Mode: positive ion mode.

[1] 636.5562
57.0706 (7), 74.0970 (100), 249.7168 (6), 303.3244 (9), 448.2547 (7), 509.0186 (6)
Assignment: Best ion formula, uncertain: C39H74NO5+. This scan alone may not settle the call. tR 7.6 min.
Fragment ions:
57.0706 C4H9+

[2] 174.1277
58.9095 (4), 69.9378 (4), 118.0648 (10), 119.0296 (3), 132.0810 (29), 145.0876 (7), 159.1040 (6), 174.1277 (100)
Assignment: [M+H]+ of C12H15N; best candidate, uncertain: 2,2,4-Trimethyl-1,2-dihydroquinoline, CC1=CC(C)(C)Nc2ccccc21. tR 7.8 min.
Chance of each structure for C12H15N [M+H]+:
2,2,4-Trimethyl-1,2-dihydroquinoline, CC1=CC(C)(C)Nc2ccccc21: 62%
CC1Cc2cccc3c2N1C(C)C3: 3%
not listed: 35%
Fragment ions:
118.0648 C8H8N+
132.0810 C9H10N+
159.1040 C11H13N+•
174.1277 C12H16N+ (precursor)

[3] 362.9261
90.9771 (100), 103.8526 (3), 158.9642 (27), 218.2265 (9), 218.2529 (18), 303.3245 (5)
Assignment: Likely inorganic or metal-containing ion. tR 8.1 min.

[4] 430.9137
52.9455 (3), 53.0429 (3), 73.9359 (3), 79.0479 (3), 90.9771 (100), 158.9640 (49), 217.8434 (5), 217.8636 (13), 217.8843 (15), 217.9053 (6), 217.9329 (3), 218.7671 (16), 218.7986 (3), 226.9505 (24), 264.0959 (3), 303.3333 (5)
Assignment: Reads as salt cluster ion (C6H6O12Na7+). tR 8.1 min.

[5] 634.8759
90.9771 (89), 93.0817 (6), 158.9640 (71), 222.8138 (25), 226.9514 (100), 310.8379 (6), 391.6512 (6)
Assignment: Likely inorganic or metal-containing ion. tR 8.1 min.

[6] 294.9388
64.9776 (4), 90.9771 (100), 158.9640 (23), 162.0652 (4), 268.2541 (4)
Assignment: Likely inorganic or metal-containing ion. tR 8.1 min.

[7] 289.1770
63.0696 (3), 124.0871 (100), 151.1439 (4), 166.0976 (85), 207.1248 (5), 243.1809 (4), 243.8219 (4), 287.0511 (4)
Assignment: Likely formula C14H20N6O ([M+H]+, ion C14H21N6O+). This scan alone may not settle the call. tR 8.1 min.
Fragment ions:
124.0871 C6H10N3+
166.0976 C8H12N3O+
207.1248 C10H15N4O+

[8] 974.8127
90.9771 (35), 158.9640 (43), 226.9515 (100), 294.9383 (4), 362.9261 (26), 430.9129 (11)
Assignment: Reads as salt cluster ion (C14H10O24F6Na13+). tR 8.1 min.

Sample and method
Organisms in the study include: Botrytis cinerea, Bacillus subtilis
Instrument: Q Exactive HF
Preparation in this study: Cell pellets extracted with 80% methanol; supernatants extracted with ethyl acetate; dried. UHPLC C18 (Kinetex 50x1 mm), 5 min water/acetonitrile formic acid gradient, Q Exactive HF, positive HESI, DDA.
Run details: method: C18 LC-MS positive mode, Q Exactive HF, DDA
Title: Botrytis-Bacillus - Interaction
